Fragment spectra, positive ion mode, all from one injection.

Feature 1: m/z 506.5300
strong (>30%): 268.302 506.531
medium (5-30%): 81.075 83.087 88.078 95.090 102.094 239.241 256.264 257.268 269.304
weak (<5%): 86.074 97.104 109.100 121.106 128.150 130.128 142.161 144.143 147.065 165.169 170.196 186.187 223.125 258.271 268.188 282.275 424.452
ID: Best ion formula, uncertain: C34H68NO+. A better scan would help confirm this. tR 421 s.

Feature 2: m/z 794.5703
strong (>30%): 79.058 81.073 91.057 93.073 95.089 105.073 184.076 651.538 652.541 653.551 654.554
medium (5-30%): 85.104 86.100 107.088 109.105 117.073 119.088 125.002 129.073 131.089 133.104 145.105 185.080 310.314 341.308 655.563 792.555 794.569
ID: Composition C45H81NO8P+; not identified further. A better scan would help confirm this. Some main peaks are unassigned, so the spectrum may be mixed. tR 424 s.

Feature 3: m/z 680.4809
strong (>30%): 327.079 383.142 [C22H24O4P+] 439.206 [C26H32O4P+] 495.268 [C30H40O4P+] 551.331 [C34H48O4P+] 607.393 [C38H56O4P+] 663.458 [C42H64O4P+]
medium (5-30%): 91.055 [C7H7+] 147.119 184.077 251.051 307.115 328.083 363.168 384.145 440.210 496.270 497.273 552.335 608.395 664.460
weak (<5%): 105.071 252.053 385.151 441.203 553.328 609.390 665.477
ID: Best ion formula, uncertain: C42H67NO4P+. Class: Organic phosphoric acids and derivatives. tR 424 s.

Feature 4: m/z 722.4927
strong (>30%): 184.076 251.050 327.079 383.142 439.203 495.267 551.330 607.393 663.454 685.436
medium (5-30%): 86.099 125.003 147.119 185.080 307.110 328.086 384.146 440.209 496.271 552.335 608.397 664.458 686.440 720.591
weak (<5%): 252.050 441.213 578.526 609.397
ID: Best ion formula, uncertain: C37H73NO10P+. A better scan would help confirm this. tR 425 s.

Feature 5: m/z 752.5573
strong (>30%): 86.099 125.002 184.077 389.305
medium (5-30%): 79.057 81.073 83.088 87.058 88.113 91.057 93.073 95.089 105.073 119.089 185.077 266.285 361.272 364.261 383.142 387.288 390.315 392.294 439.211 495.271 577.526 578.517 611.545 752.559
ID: Best ion formula, uncertain: C43H79NO7P+. tR 426 s.

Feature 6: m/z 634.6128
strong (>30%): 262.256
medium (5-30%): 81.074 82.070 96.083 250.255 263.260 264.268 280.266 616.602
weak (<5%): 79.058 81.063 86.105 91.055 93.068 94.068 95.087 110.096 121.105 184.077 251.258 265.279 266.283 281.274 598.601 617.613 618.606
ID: Composition C41H80NO3+; not identified further. A better scan would help confirm this. Some main peaks are unassigned, so the spectrum may be mixed. tR 429 s.

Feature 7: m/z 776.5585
strong (>30%): 184.076
medium (5-30%): 79.058 81.073 86.100 91.057 93.073 95.089 105.073 107.088 119.089 125.002 133.104 185.081 294.319 385.277 [C28H35N+•] 386.281
weak (<5%): 97.068 110.074 111.094 113.072 117.073 121.104 131.091 143.090 307.302 387.281 392.293 776.553 [precursor]
ID: Composition C45H79NO7P+; not identified further. Class: Glycerophospholipids. A better scan would help confirm this. tR 431 s.

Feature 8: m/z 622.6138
strong (>30%): 264.270 [C18H34N+]
medium (5-30%): 79.058 82.068 184.073 252.272 262.256 265.274 282.282 604.606 [C40H78NO2+]
weak (<5%): 81.060 81.072 83.089 86.099 93.073 95.088 96.083 121.104 253.277 283.282 605.600
ID: Likely formula C40H79NO3 ([M+H]+, ion C40H80NO3+). Class: Sphingolipids. A better scan would help confirm this. tR 432 s.

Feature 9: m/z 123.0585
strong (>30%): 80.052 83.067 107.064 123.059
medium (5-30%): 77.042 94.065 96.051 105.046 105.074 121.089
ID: Precursor loses HNCO to 80.052. tR 439 s.

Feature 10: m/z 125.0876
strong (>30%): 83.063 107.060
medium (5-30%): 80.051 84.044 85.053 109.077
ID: Not annotated. tR 453 s.

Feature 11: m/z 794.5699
strong (>30%): 184.076 653.551 [C43H73O4+]
medium (5-30%): 79.057 81.073 85.104 86.100 87.104 91.057 93.073 95.089 105.073 107.088 109.104 117.072 119.089 125.002 131.088 133.104 145.103 185.080 186.082 310.314 651.535 652.540 654.556 655.565 [C43H75O4+] 794.566 [precursor]
weak (<5%): 341.306 [C21H41O3+]
ID: Composition C45H81NO8P+; not identified further. Class: Glycerophospholipids. A better scan would help confirm this. tR 459 s.

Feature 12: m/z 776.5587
strong (>30%): 184.076
medium (5-30%): 79.057 81.073 86.099 91.058 93.073 95.089 105.072 125.003 185.077 294.319 385.275 [C25H37O3+] 386.279 387.289 [C25H39O3+]
weak (<5%): 98.989 105.045 109.103 117.072 119.085 129.074 131.089 133.106 155.016 186.079 295.322 307.300 392.289 776.562 [precursor]
ID: Composition C45H79NO7P+; not identified further. Class: Glycerophospholipids. A better scan would help confirm this. tR 463 s.

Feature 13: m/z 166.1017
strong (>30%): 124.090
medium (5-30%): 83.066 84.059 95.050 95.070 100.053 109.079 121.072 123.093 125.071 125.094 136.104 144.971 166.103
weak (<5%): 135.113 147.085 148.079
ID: No annotation. tR 474 s.

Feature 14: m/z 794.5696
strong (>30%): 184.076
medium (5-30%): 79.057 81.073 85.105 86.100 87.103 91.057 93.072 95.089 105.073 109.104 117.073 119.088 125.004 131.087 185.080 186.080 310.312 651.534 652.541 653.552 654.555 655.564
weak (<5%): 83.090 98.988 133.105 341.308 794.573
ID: Composition C45H81NO8P+; not identified further. A better scan would help confirm this. tR 492 s.

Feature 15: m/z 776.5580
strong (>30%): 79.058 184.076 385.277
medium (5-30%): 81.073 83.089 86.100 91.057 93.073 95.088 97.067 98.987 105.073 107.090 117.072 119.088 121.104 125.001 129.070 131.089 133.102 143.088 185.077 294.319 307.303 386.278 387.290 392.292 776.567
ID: Composition C45H79NO7P+; not identified further. A better scan would help confirm this. Some main peaks are unassigned, so the spectrum may be mixed. tR 517 s.

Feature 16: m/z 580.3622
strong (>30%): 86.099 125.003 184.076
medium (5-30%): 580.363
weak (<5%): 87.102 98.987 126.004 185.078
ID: Likely formula C28H54NO9P ([M+H]+, ion C28H55NO9P+). Class: Glycerophospholipids. tR 527 s.

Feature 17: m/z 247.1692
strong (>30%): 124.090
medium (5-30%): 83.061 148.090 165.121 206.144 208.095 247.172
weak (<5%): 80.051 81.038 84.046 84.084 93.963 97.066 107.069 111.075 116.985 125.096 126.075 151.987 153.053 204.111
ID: Best ion formula, uncertain: C16H23O2+. A better scan would help confirm this. Some main peaks are unassigned, so the spectrum may be mixed. tR 530 s.

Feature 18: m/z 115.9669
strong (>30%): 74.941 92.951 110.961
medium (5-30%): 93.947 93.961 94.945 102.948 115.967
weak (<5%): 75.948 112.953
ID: Likely inorganic or metal-containing ion. tR 533 s.

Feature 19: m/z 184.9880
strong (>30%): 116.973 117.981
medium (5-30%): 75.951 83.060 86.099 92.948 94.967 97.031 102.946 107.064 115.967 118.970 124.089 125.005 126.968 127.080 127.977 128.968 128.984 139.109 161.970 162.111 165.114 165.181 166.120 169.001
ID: Likely inorganic or metal-containing ion. A better scan would help confirm this. tR 534 s.

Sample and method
Organism: Mus musculus
Mass spectrometer: maXis
Study design: Mice were infected with Trypanosoma cruzi strains and hearts were sampled during acute and chronic infection alongside uninfected age-matched controls. Hearts were divided into sections from base to apex and extracted with aqueous and organic solvents to map metabolite changes in Chagas disease.
Run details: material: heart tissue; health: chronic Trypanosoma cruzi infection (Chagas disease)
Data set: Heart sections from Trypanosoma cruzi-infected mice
